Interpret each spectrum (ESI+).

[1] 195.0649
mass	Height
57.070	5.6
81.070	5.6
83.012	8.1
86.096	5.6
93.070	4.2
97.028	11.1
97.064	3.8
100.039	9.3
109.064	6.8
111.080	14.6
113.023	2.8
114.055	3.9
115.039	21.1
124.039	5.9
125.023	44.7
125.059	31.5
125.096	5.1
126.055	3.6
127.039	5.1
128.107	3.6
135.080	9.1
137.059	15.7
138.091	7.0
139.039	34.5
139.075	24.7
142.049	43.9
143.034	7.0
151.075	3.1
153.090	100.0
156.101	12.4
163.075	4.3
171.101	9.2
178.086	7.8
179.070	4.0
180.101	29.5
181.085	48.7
Likely formula C10H10O4 ([M+H]+, ion C10H11O4+). Much of the strong signal is not assigned to this ion. Observed at 2.5 min.

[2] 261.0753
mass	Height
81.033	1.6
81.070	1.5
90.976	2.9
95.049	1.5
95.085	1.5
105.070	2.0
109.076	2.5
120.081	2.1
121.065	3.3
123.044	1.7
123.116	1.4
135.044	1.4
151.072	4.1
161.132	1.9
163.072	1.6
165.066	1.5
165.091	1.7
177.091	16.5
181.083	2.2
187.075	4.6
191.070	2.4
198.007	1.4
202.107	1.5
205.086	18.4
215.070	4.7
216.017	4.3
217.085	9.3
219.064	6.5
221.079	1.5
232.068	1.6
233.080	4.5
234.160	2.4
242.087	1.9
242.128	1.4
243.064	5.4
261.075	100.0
Ranked ion formulas (unconfirmed): C14H13O5+ (score 0.95, explains 59%). Top candidate: [M+H]+ of C14H12O5. If C14H13O5+: assigned ions: 243.064 C14H11O4+, 233.080 C13H13O4+, 219.064 C12H11O4+, 217.085 C13H13O3+, 215.070 C13H11O3+, 205.086 C12H13O3+, 191.070 C11H11O3+, 187.075 C12H11O2+, 177.091 C11H13O2+, 135.044 C8H7O2+, 123.044 C7H7O2+, 121.065 C8H9O+, 105.070 C8H9+, 95.049 C6H7O+, 81.070 C6H9+, 81.033 C5H5O+. Precursor loses H2O to 243.064, C2H2O to 219.064, CO2 to 217.085, CH2O2 to 215.070. Observed at 2.5 min.

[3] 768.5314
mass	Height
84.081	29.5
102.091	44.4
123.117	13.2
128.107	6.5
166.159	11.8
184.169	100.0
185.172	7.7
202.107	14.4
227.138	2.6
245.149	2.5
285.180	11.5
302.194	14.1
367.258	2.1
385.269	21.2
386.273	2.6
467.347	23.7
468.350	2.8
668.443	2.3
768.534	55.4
Small ions: 166.159 C11H20N+, 128.107 C7H14NO+, 123.117 C9H15+, 102.091 C5H12NO+, 84.081 C5H10N+. Observed at 2.5 min.

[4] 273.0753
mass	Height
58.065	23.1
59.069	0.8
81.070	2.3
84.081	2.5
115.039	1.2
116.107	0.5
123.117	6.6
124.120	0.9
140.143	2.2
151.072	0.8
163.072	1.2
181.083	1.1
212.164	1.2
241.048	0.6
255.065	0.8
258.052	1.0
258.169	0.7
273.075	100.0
Small ions: 115.039 C5H7O3+, 84.081 C5H10N+, 58.065 C3H8N+. Observed at 2.5 min.

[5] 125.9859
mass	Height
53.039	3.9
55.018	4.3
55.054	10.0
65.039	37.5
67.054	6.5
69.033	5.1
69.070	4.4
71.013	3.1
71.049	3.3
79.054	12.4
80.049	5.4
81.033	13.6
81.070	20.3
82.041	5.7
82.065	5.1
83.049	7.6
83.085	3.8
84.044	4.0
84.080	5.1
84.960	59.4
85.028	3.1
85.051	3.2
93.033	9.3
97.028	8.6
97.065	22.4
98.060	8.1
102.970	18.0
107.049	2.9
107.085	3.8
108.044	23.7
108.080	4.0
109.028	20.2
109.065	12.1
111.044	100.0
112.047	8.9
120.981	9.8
No confident match or formula. Observed at 2.5 min.

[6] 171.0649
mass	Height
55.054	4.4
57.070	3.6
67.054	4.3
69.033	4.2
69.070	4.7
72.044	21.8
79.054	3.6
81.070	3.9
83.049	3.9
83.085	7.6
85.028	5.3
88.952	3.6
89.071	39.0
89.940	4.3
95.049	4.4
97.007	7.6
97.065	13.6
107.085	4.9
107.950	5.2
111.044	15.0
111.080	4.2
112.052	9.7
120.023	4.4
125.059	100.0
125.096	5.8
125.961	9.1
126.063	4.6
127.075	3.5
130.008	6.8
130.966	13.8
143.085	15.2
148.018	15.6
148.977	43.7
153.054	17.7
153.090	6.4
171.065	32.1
Likely formula C8H10O4 ([M+H]+, ion C8H11O4+). Observed at 2.5 min.

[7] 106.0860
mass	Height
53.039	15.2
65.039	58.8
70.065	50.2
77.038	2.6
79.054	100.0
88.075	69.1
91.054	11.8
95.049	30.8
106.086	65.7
Composition C4H12NO2+; not identified further. Observed at 2.4 min.

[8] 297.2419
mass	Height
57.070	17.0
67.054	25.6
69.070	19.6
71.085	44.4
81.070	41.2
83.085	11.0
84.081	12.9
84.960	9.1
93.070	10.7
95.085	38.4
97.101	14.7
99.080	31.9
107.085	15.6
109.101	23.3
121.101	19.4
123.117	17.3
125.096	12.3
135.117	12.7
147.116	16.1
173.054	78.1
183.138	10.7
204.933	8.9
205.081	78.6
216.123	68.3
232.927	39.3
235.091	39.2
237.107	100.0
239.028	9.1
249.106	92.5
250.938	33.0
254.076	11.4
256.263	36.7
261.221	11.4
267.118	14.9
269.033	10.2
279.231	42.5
Precursor loses H2O to 279.231, 2 H2O to 261.221. Small ions: 135.117 C10H15+, 125.096 C8H13O+, 123.117 C9H15+, 121.101 C9H13+, 109.101 C8H13+, 107.085 C8H11+, 99.080 C6H11O+, 97.101 C7H13+, 95.085 C7H11+, 93.070 C7H9+, 84.081 C5H10N+, 83.085 C6H11+, 81.070 C6H9+, 71.085 C5H11+, 69.070 C5H9+, 67.054 C5H7+, 57.070 C4H9+. Observed at 2.5 min.

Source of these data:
MS platform: Q Exactive
Method: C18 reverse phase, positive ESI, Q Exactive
Run type: blank
Title: Chemical and Genetic Fungal Diversity
